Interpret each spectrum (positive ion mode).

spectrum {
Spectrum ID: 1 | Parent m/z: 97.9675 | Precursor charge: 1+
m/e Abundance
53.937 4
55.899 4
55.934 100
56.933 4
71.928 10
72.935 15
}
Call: Reads as inorganic or metal-containing ion. It comes off at 0.6 min.

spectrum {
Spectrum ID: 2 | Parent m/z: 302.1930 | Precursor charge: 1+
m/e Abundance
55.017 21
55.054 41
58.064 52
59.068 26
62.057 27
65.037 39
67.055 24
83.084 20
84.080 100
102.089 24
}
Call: C15H28NO5+; most likely C15H27NO5 as [M+H]+. No structure assigned. It comes off at 0.7 min.
Ranked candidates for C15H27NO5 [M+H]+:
0.11 CC1(C)CC(OC(=O)CCC(=O)O)CC(C)(C)N1CCO
0.04 CC1(C)CC(O)CC(C)(C)N1CCOC(=O)CCC(=O)O
0.85 other

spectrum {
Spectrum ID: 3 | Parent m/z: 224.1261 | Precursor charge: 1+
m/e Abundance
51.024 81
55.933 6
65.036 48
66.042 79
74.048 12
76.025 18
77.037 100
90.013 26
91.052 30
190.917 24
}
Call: The ion is C12H18NO3+. A better scan would help confirm this. Much of the strong signal is not assigned to this ion. It comes off at 0.7 min.

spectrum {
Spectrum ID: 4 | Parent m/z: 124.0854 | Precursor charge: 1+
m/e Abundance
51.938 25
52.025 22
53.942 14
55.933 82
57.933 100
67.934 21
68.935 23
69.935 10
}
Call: Reads as inorganic or metal-containing ion. A better scan would help confirm this. It comes off at 0.8 min.

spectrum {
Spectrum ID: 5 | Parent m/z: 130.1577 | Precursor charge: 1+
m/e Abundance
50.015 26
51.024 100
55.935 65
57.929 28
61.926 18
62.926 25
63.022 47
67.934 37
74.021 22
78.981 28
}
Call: Best ion formula, uncertain: C8H20N+. A better scan would help confirm this. Much of the strong signal is not assigned to this ion. It comes off at 0.9 min.

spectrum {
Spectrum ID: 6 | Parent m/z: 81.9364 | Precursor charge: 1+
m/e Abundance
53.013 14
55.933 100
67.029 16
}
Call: Reads as inorganic or metal-containing ion. A better scan would help confirm this. It comes off at 0.9 min.

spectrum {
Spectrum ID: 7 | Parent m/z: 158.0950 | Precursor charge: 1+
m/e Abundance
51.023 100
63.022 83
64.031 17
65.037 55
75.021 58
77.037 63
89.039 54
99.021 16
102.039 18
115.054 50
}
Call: Losses from the precursor: C3H9N to 99.021. Low-mass fragments fit 51.023 C4H3+. It comes off at 0.9 min.

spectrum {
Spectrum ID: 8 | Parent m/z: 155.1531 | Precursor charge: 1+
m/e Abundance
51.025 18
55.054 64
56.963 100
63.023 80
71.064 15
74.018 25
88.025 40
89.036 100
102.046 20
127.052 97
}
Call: The ion is C9H19N2+. A better scan would help confirm this. Much of the strong signal is not assigned to this ion. It comes off at 1.0 min.

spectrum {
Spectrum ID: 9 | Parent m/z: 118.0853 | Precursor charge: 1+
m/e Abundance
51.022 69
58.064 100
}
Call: The ion is C5H12NO2+. It comes off at 1.0 min.

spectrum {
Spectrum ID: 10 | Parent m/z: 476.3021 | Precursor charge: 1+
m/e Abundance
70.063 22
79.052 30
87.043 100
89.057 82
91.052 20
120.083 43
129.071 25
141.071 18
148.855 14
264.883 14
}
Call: Best ion formula, uncertain: C20H46NO11+. A better scan would help confirm this. It comes off at 1.0 min.

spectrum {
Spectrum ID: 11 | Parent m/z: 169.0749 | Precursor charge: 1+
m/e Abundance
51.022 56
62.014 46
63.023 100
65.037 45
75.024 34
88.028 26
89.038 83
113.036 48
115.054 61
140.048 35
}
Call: Tentatively Norharman, c1ccc2c(c1)[nH]c1cnccc12 (C11H8N2, [M+H]+). It comes off at 1.1 min.
Ranked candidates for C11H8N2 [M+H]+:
0.52 Norharman, c1ccc2c(c1)[nH]c1cnccc12
0.04 C1=Cc2c[nH]c3cccc(c23)C=N1
0.44 other

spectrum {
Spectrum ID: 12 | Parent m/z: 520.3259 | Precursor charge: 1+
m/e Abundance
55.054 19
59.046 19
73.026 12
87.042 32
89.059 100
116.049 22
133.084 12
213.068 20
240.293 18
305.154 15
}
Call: Best ion formula, uncertain: C22H50NO12+. A better scan would help confirm this. It comes off at 1.1 min.

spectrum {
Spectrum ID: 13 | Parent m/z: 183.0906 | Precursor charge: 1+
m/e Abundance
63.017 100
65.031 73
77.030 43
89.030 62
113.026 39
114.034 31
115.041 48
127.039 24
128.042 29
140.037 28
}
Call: Best ion formula, uncertain: C12H11N2+. A better scan would help confirm this. Much of the strong signal is not assigned to this ion. It comes off at 1.1 min.

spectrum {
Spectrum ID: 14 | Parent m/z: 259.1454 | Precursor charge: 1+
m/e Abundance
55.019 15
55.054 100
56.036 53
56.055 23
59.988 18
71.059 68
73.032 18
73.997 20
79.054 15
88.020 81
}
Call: Low-mass fragments fit 71.059 C3H7N2+, 55.054 C4H7+, 55.019 C3H3O+. It comes off at 1.2 min.

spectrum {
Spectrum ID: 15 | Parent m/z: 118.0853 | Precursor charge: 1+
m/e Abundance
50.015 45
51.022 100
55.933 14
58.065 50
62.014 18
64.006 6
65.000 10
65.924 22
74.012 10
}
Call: Best ion formula, uncertain: C5H12NO2+. It comes off at 1.2 min.

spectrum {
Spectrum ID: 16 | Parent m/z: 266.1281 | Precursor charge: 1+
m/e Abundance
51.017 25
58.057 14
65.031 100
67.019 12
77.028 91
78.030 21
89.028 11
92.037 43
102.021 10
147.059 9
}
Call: The ion is C16H16N3O+. A better scan would help confirm this. Much of the strong signal is not assigned to this ion. It comes off at 1.2 min.

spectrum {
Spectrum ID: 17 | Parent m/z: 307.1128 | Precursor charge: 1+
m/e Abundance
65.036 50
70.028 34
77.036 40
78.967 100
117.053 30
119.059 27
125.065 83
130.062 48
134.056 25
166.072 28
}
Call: Low-mass fragments fit 117.053 C5H9O3+, 70.028 C3H4NO+. It comes off at 1.2 min.

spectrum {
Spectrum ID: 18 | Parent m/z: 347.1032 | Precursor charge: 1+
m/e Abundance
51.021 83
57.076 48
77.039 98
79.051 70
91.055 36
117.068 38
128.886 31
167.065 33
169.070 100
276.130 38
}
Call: Low-mass fragments fit 77.039 C6H5+. It comes off at 1.2 min.

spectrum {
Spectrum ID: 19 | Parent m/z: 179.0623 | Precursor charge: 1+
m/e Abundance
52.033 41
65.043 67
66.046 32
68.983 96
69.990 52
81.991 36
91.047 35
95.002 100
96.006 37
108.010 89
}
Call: Best ion formula, uncertain: C9H11N2S+. A better scan would help confirm this. Much of the strong signal is not assigned to this ion. It comes off at 1.2 min.

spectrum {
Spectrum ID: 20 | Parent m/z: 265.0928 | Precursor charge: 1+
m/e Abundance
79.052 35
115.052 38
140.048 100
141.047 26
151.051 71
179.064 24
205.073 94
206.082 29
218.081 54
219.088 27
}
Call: Losses from the precursor: CH2O2 to 219.088, C2H4O2 to 205.073. It comes off at 1.3 min.

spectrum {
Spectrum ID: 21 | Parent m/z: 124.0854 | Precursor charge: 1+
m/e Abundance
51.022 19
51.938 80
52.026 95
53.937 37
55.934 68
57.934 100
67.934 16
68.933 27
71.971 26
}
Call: Reads as inorganic or metal-containing ion. A better scan would help confirm this. It comes off at 1.3 min.

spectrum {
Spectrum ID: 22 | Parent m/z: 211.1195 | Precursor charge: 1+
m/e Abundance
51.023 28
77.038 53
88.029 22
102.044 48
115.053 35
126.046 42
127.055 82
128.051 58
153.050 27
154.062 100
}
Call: No annotation. It comes off at 1.3 min.

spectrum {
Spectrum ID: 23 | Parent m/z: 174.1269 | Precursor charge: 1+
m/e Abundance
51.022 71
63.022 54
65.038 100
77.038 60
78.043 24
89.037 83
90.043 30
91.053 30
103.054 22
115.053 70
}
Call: Tentatively 2,2,4-Trimethyl-1,2-dihydroquinoline, CC1=CC(C)(C)Nc2ccccc21 (C12H15N, [M+H]+). It comes off at 1.3 min.
Ranked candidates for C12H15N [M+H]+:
0.55 2,2,4-Trimethyl-1,2-dihydroquinoline, CC1=CC(C)(C)Nc2ccccc21
0.45 other

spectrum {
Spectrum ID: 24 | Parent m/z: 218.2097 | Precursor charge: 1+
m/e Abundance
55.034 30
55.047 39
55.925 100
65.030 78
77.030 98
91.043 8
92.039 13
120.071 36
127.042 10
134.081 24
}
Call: Best ion formula, uncertain: C12H28NO2+. A better scan would help confirm this. Much of the strong signal is not assigned to this ion. It comes off at 1.4 min.

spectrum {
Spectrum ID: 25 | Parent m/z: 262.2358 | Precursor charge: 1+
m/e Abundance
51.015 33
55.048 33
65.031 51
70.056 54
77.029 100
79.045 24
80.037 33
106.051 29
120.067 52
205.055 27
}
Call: Best ion formula, uncertain: C14H32NO3+. A better scan would help confirm this. Much of the strong signal is not assigned to this ion. It comes off at 1.4 min.

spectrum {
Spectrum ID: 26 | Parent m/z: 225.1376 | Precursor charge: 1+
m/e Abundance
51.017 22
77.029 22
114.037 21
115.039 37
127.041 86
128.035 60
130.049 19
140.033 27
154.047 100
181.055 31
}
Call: The ion is C15H17N2+. A better scan would help confirm this. Much of the strong signal is not assigned to this ion. It comes off at 1.4 min.

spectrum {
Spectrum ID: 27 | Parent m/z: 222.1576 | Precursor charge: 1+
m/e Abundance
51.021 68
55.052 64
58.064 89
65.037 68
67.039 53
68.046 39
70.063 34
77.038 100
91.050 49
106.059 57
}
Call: Low-mass fragments fit 70.063 C4H8N+, 58.064 C3H8N+. It comes off at 1.5 min.

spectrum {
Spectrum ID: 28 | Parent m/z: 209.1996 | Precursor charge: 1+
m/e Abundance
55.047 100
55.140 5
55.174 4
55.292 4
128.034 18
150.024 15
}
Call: The ion is C13H25N2+. A better scan would help confirm this. Much of the strong signal is not assigned to this ion. It comes off at 1.5 min.

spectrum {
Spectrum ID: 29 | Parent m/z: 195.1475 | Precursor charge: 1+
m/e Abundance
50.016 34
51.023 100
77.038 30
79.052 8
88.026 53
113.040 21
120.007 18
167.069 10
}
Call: Best ion formula, uncertain: C11H19N2O+. A better scan would help confirm this. It comes off at 1.6 min.

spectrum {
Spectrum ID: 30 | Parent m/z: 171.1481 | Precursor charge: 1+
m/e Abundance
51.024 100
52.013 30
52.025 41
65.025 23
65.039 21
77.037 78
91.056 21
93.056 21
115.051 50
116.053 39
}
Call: C9H19N2O+; most likely C9H18N2O as [M+H]+. No structure assigned. A better scan would help confirm this. It comes off at 1.6 min.

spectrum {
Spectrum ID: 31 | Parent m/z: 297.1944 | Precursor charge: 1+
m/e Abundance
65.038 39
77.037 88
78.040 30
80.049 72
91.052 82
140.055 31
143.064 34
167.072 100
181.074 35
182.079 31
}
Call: Best ion formula, uncertain: C19H25N2O+. A better scan would help confirm this. It comes off at 1.7 min.

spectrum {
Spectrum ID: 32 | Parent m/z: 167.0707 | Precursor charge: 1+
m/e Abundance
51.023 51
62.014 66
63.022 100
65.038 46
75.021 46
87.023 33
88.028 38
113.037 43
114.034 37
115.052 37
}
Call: Ranked ion formulas (unconfirmed): C9H11O3+ (score 0.62, explains 55%). Low-mass fragments fit 51.023 C4H3+. It comes off at 1.7 min.

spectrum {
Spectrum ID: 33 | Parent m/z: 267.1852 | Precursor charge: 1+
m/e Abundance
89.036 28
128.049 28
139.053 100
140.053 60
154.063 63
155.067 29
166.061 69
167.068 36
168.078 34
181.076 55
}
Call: Likely calcium adduct ion: CaC14H29NO+. It comes off at 1.7 min.

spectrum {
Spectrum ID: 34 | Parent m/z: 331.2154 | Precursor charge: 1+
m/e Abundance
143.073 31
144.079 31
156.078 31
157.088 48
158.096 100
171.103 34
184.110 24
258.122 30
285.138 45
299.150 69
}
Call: Tentatively CN1C(=CC2=[N+](C)c3ccccc3C2(C)C)C(C)(C)c2ccccc21 (C23H27N2, [M]+). Much of the strong signal is not assigned to this ion. It comes off at 1.7 min.

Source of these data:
Sample origin: Antarctic bacteria
Instrument: Agilent QTOF
Sample: treatment: sodium nitroprusside (SNP); medium: ISP4
Data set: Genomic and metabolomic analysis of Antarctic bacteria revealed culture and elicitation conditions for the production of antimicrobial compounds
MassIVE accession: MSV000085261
